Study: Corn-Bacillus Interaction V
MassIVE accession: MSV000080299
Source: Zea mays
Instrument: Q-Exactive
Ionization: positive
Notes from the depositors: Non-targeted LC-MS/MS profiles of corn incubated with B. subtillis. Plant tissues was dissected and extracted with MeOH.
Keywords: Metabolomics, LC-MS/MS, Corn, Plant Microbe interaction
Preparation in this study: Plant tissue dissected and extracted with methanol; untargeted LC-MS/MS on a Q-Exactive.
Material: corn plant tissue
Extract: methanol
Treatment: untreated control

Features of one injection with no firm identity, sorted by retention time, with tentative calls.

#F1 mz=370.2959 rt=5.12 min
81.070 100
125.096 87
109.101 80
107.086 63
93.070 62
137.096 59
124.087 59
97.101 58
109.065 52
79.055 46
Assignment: Ion C21H40NO4+, likely [M+NH4]+ of C21H36O4; structure open. Estimated probability 0.78.
Peak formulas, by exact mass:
- m/z 137.096 C9H13O+
- m/z 125.096 C8H13O+
- m/z 109.101 C8H13+
- m/z 109.065 C7H9O+
- m/z 107.086 C8H11+
- m/z 97.101 C7H13+
- m/z 93.070 C7H9+
- m/z 81.070 C6H9+
- m/z 79.055 C6H7+

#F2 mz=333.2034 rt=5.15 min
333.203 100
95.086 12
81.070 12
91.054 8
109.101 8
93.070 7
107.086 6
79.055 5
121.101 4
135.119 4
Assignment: Tentative composition C18H30NaO4+. Estimated probability 0.56.
Peak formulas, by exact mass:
- m/z 333.203 C18H30NaO4+ precursor
- m/z 121.101 C9H13+
- m/z 109.101 C8H13+
- m/z 107.086 C8H11+
- m/z 95.086 C7H11+
- m/z 93.070 C7H9+
- m/z 91.054 C7H7+
- m/z 81.070 C6H9+
- m/z 79.055 C6H7+

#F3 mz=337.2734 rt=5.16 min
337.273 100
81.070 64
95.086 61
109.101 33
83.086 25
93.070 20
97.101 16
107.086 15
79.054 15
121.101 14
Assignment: A weak lead: MG 18:2, C21H38O4, [M+H-H2O]+. Estimated probability 0.58.
Peak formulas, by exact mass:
- m/z 337.273 C21H37O3+ precursor
- m/z 121.101 C9H13+
- m/z 109.101 C8H13+
- m/z 107.086 C8H11+
- m/z 97.101 C7H13+
- m/z 95.086 C7H11+
- m/z 93.070 C7H9+
- m/z 83.086 C6H11+
- m/z 81.070 C6H9+
- m/z 79.054 C6H7+

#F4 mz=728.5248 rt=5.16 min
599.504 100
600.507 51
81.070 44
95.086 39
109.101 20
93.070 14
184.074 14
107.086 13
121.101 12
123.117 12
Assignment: Likely CCCCCC=CCC=CCCCCCCCC(=O)OCC(COP(=O)(O)OC)OC(=O)CCCCCCCC=CCC=CCCCCC or a close isomer (C40H71O8P, [M+NH4]+). Estimated probability 0.72.
Peak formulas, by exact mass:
- m/z 599.504 C39H67O4+
- m/z 184.074 C5H15NO4P+
- m/z 123.117 C9H15+
- m/z 121.101 C9H13+
- m/z 109.101 C8H13+
- m/z 107.086 C8H11+
- m/z 95.086 C7H11+
- m/z 93.070 C7H9+
- m/z 81.070 C6H9+
Candidates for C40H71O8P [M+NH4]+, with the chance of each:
- 0.72 CCCCCC=CCC=CCCCCCCCC(=O)OCC(COP(=O)(O)OC)OC(=O)CCCCCCCC=CCC=CCCCCC
- 0.03 CCC=CCC=CCC=CCCCCCCCCCC(=O)OC(COC(=O)CCCCCCCC=CCCCCCC)COP(=O)(O)OC
- 0.25 something else

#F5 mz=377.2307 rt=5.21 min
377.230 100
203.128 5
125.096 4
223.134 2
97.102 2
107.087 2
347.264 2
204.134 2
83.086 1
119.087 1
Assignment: Ion C20H34NaO5+, likely [M+Na]+ of C20H34O5; structure open. Estimated probability 0.86.
Peak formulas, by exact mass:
- m/z 377.230 C20H34NaO5+ precursor
- m/z 223.134 C13H19O3+
- m/z 203.128 C10H19O4+
- m/z 125.096 C8H13O+
- m/z 107.087 C8H11+
- m/z 83.086 C6H11+
Candidates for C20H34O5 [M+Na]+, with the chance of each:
- 0.10 Prostaglandin H1, CCCCCC(O)C=CC1C2CC(OO2)C1CCCCCCC(=O)O
- 0.90 something else

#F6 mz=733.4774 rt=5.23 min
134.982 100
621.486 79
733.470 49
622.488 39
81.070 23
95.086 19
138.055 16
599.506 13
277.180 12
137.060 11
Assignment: Tentatively CCCCCC=CCC=CCCCCCCCC(=O)OCC(COP(=O)(O)OC)OC(=O)CCCCCCCC=CCC=CCCCCC or a related isomer (C40H71O8P, [M+Na]+). A better scan would help confirm this. Estimated probability 0.58.
Peak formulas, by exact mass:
- m/z 733.470 C40H71NaO8P+ precursor
- m/z 599.506 C39H67O4+
- m/z 277.180 C17H25O3+
- m/z 137.060 C8H9O2+
- m/z 134.982 CH5NaO4P+
- m/z 95.086 C7H11+
- m/z 81.070 C6H9+
Candidates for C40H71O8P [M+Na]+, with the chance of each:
- 0.58 CCCCCC=CCC=CCCCCCCCC(=O)OCC(COP(=O)(O)OC)OC(=O)CCCCCCCC=CCC=CCCCCC
- 0.03 CCC=CCC=CCC=CCCCCCCCCCC(=O)OC(COC(=O)CCCCCCCC=CCCCCCC)COP(=O)(O)OC
- 0.39 something else

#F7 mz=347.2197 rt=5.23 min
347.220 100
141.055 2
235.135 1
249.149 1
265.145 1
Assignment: Tentative composition C19H32NaO4+. A better scan would help confirm this. Estimated probability 0.79.
Peak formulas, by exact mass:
- m/z 347.220 C19H32NaO4+ precursor
- m/z 249.149 C15H21O3+ loss of C4H11NaO
- m/z 141.055 C7H9O3+

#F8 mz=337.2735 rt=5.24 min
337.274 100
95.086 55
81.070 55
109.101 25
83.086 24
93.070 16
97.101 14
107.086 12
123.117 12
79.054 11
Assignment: A weak lead: MG 18:2, C21H38O4, [M+H-H2O]+. Estimated probability 0.58.
Peak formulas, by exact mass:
- m/z 337.274 C21H37O3+ precursor
- m/z 123.117 C9H15+
- m/z 109.101 C8H13+
- m/z 107.086 C8H11+
- m/z 97.101 C7H13+
- m/z 95.086 C7H11+
- m/z 93.070 C7H9+
- m/z 83.086 C6H11+
- m/z 81.070 C6H9+
- m/z 79.054 C6H7+
